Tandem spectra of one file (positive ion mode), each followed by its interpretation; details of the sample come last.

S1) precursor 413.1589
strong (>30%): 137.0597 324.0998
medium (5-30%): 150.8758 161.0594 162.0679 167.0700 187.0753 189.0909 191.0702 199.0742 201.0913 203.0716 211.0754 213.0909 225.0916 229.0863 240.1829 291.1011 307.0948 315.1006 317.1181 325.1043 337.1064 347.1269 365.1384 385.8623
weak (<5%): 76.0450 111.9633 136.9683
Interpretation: Formula candidates: C23H25O7+ (score 0.59, explains 96%). The first would be C23H24O7 as [M+H]+. If C23H25O7+: peaks explained: 365.1384 C22H21O5+, 347.1269 C22H19O4+, 337.1064 C20H17O5+, 317.1181 C21H17O3+, 315.1006 C21H15O3+, 307.0948 C19H15O4+, 291.1011 C19H15O3+, 229.0863 C14H13O3+, 225.0916 C15H13O2+, 213.0909 C14H13O2+, 211.0754 C14H11O2+, 203.0716 C12H11O3+, 201.0913 C13H13O2+, 199.0742 C13H11O2+, 191.0702 C11H11O3+, 189.0909 C12H13O2+, 187.0753 C12H11O2+, 167.0700 C9H11O3+, 161.0594 C10H9O2+, 137.0597 C8H9O2+. RT = 535 s

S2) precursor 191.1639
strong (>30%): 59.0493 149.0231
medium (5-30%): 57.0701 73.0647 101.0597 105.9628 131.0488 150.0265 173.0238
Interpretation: Likely formula C10H22O3 ([M+H]+, ion C10H23O3+). Class: Organooxygen compounds. Confidence 0.90. RT = 535 s.
Fragment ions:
101.0597 = C5H9O2+ (loss of C5H14O)
73.0647 = C4H9O+
59.0493 = C3H7O+
57.0701 = C4H9+
Ranked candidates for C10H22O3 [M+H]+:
1-(1-butoxypropan-2-yloxy)propan-2-ol, CCCCOCC(C)OCC(C)O 20%
2-(2-butoxypropoxy)propan-1-ol, CCCCOC(C)COC(C)CO 4%
something else 76%

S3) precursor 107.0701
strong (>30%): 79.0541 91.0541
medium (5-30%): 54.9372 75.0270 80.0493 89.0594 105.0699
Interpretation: Ion formula C4H11O3+; adduct and structure open. Much of the strong signal is not assigned to this ion. RT = 536 s

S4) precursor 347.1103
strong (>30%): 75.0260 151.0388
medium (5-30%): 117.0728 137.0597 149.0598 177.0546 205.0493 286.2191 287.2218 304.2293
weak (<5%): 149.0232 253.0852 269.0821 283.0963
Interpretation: Tentative composition C18H19O7+. Confidence 0.71. RT = 537 s.
Fragment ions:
283.0963 = C17H15O4+ (loss of CH2O2 + H2O)
269.0821 = C16H13O4+ (loss of C2H6O3)
253.0852 = C16H13O3+ (loss of C2H6O4)
205.0493 = C11H9O4+
177.0546 = C10H9O3+
151.0388 = C8H7O3+
149.0598 = C9H9O2+
149.0232 = C8H5O3+
137.0597 = C8H9O2+

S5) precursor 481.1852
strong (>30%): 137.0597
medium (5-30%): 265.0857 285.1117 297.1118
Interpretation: Tentative composition C27H29O8+. Confidence 0.86. RT = 537 s.
Fragment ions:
297.1118 = C18H17O4+
285.1117 = C17H17O4+
265.0857 = C17H13O3+
137.0597 = C8H9O2+

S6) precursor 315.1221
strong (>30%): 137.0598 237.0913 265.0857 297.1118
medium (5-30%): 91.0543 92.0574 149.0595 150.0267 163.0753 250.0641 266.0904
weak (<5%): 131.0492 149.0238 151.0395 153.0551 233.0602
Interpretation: Likely formula C18H18O5 ([M+H]+, ion C18H19O5+). Confidence 0.83. RT = 538 s.
Fragment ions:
297.1118 = C18H17O4+ (loss of H2O)
265.0857 = C17H13O3+ (loss of CH6O2)
237.0913 = C16H13O2+ (loss of C2H6O3)
233.0602 = C16H9O2+ (loss of C2H10O3)
163.0753 = C10H11O2+
153.0551 = C8H9O3+
151.0395 = C8H7O3+
149.0595 = C9H9O2+
149.0238 = C8H5O3+
137.0598 = C8H9O2+
131.0492 = C9H7O+
91.0543 = C7H7+

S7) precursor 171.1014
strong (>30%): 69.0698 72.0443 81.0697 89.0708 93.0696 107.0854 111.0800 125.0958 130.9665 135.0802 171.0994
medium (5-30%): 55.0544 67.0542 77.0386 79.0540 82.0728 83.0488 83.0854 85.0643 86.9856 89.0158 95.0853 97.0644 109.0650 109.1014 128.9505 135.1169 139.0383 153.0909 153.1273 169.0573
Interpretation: Likely formula C9H14O3 ([M+H]+, ion C9H15O3+). Confidence 0.79. RT = 539 s.
Fragment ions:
171.0994 = precursor
153.0909 = C9H13O2+ (loss of H2O)
135.0802 = C9H11O+ (loss of 2 H2O)
125.0958 = C8H13O+ (loss of CH2O2)
111.0800 = C7H11O+ (loss of C2H4O2)
109.1014 = C8H13+ (loss of CH2O3)
109.0650 = C7H9O+ (loss of C2H6O2)
107.0854 = C8H11+ (loss of CH2O2 + H2O)
97.0644 = C6H9O+ (loss of C3H6O2)
95.0853 = C7H11+ (loss of C2H4O3)
93.0696 = C7H9+ (loss of C2H6O3)
85.0643 = C5H9O+ (loss of C4H6O2)
83.0854 = C6H11+ (loss of C3H4O3)
83.0488 = C5H7O+ (loss of C4H8O2)
81.0697 = C6H9+ (loss of C3H6O3)
79.0540 = C6H7+ (loss of C3H8O3)
77.0386 = C6H5+ (loss of C3H10O3)
69.0698 = C5H9+
67.0542 = C5H7+
55.0544 = C4H7+

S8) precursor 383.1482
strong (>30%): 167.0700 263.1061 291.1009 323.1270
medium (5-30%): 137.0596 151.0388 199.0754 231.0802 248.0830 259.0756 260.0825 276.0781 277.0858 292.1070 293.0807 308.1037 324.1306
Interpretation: Likely formula C22H22O6 ([M+H]+, ion C22H23O6+). Confidence 0.77. RT = 540 s.
Fragment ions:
323.1270 = C20H19O4+ (loss of C2H4O2)
293.0807 = C18H13O4+ (loss of C4H10O2)
291.1009 = C19H15O3+ (loss of C3H8O3)
277.0858 = C18H13O3+
263.1061 = C18H15O2+
231.0802 = C17H11O+
199.0754 = C13H11O2+
167.0700 = C9H11O3+
151.0388 = C8H7O3+
137.0596 = C8H9O2+
Ranked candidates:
COc1cc(-c2c(C)c(COC(C)=O)cc3cc(OC)c(O)cc23)ccc1O as [M+H]+ (in silico) 7%
COc1cc(C2Oc3c(OC)cc(C=CCO)cc3C2COC(C)=O)ccc1O as [M+H-H2O]+ (in silico) 3%
something else 90%

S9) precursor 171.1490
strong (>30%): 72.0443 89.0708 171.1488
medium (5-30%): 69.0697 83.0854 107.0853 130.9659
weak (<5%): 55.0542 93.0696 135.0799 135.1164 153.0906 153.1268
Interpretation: Tentatively 3-Cyclohexyl-1,1-dimethylurea, CN(C)C(=O)NC1CCCCC1 or a related isomer (C9H18N2O, [M+H]+). Confidence 0.55. RT = 541 s.
Fragment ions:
171.1488 = precursor
107.0853 = C8H11+ (loss of CH8N2O)
93.0696 = C7H9+ (loss of C2H10N2O)
89.0708 = C3H9N2O+ (loss of C6H10)
83.0854 = C6H11+ (loss of C3H8N2O)
72.0443 = C3H6NO+ (loss of C6H13N)
69.0697 = C5H9+
55.0542 = C4H7+
Ranked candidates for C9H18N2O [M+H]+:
3-Cyclohexyl-1,1-dimethylurea, CN(C)C(=O)NC1CCCCC1 32%
something else 68%

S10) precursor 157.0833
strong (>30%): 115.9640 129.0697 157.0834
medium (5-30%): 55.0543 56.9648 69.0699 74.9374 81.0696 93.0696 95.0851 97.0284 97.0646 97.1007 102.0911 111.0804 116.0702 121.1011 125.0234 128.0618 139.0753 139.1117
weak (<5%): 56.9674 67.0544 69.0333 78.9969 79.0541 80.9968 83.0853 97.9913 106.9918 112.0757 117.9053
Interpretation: Tentative composition C6H14NaO3+. A better scan would help confirm this. RT = 542 s

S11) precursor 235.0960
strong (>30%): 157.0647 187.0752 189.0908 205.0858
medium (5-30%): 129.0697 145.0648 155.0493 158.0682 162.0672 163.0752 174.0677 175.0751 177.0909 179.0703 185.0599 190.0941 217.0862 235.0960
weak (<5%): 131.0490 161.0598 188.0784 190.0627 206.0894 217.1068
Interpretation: Likely formula C13H14O4 ([M+H]+, ion C13H15O4+). A better scan would help confirm this. Confidence 0.79. RT = 545 s.
Fragment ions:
235.0960 = precursor
217.0862 = C13H13O3+ (loss of H2O)
205.0858 = C12H13O3+ (loss of CH2O)
189.0908 = C12H13O2+ (loss of CH2O2)
187.0752 = C12H11O2+ (loss of CH4O2)
185.0599 = C12H9O2+ (loss of CH6O2)
179.0703 = C10H11O3+ (loss of C3H4O)
177.0909 = C11H13O2+ (loss of C2H2O2)
175.0751 = C11H11O2+ (loss of C2H4O2)
163.0752 = C10H11O2+ (loss of C3H4O2)
161.0598 = C10H9O2+ (loss of C3H6O2)
157.0647 = C11H9O+ (loss of C2H6O3)
155.0493 = C11H7O+ (loss of C2H8O3)
145.0648 = C10H9O+ (loss of C3H6O3)
131.0490 = C9H7O+
129.0697 = C10H9+

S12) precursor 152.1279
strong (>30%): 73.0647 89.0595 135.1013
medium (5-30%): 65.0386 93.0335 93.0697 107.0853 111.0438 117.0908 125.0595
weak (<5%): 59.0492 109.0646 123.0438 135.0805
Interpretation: Tentatively 2-(2-Ethoxyethoxy)ethanol, CCOCCOCCO (C6H14O3, [M+NH4]+). Class: Organooxygen compounds. Confidence 0.50. RT = 546 s.
Fragment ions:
135.1013 = C6H15O3+ (loss of NH3)
117.0908 = C6H13O2+ (loss of H2O + NH3)
89.0595 = C4H9O2+ (loss of C2H9NO)
73.0647 = C4H9O+ (loss of C2H9NO2)
65.0386 = C5H5+ (loss of CH13NO3)
59.0492 = C3H7O+ (loss of C3H11NO2)
Ranked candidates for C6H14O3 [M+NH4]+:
2-(2-Ethoxyethoxy)ethanol, CCOCCOCCO 50%
something else 50%

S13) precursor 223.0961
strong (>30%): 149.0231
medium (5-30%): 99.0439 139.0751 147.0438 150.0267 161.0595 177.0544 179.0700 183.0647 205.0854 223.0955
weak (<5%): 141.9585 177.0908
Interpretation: [M+H]+ of C12H14O4, probably Diethyl phthalate, CCOC(=O)c1ccccc1C(=O)OCC. Class: Benzene and substituted derivatives. A better scan would help confirm this. Confidence 0.89. RT = 547 s.
Fragment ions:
223.0955 = precursor
205.0854 = C12H13O3+ (loss of H2O)
183.0647 = C9H11O4+ (loss of C3H4)
179.0700 = C10H11O3+ (loss of C2H4O)
177.0908 = C11H13O2+ (loss of CH2O2)
177.0544 = C10H9O3+ (loss of C2H6O)
161.0595 = C10H9O2+ (loss of C2H6O2)
149.0231 = C8H5O3+ (loss of C4H10O)
147.0438 = C9H7O2+ (loss of C3H8O2)
139.0751 = C8H11O2+ (loss of C4H4O2)
99.0439 = C5H7O2+
Ranked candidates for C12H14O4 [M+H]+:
Diethyl phthalate, CCOC(=O)c1ccccc1C(=O)OCC 89%
something else 11%

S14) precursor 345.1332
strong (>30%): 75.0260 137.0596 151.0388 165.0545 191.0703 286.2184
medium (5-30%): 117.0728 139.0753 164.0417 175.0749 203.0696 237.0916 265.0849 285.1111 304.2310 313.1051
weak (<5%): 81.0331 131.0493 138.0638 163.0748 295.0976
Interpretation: Likely formula C19H20O6 ([M+H]+, ion C19H21O6+). Confidence 0.83. RT = 547 s.
Fragment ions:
313.1051 = C18H17O5+ (loss of CH4O)
295.0976 = C18H15O4+ (loss of CH6O2)
285.1111 = C17H17O4+ (loss of C2H4O2)
265.0849 = C17H13O3+ (loss of C2H8O3)
237.0916 = C16H13O2+
203.0696 = C12H11O3+
191.0703 = C11H11O3+
175.0749 = C11H11O2+
165.0545 = C9H9O3+
163.0748 = C10H11O2+
151.0388 = C8H7O3+
139.0753 = C8H11O2+
137.0596 = C8H9O2+
131.0493 = C9H7O+
81.0331 = C5H5O+

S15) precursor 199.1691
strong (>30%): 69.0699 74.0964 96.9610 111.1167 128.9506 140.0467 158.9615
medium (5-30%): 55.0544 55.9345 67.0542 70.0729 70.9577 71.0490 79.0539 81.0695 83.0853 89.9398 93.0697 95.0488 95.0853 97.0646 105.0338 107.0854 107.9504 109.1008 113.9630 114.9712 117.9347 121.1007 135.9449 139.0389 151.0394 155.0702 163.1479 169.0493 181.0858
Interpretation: Likely formula C12H22O2 ([M+H]+, ion C12H23O2+). RT = 549 s

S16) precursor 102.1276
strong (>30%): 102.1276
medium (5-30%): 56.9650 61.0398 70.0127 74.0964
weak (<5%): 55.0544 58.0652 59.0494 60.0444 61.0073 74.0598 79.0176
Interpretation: Ion formula C6H16N+; adduct and structure open. RT = 549 s

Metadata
The study covers: Bacteria, Fungi
MS platform: Q Exactive Plus
Study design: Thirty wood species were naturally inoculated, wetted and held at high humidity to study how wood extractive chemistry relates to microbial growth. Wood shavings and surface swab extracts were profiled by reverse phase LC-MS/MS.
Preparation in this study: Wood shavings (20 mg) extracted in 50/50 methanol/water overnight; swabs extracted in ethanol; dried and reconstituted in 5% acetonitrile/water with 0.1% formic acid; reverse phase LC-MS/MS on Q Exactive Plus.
Run details: method: reverse phase LC-MS/MS, Q Exactive Plus; extract: 50% methanol soak; material: wood shavings extract
Project: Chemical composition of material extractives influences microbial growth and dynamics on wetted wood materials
Keywords: metabolomics, built environment, wood
Accession: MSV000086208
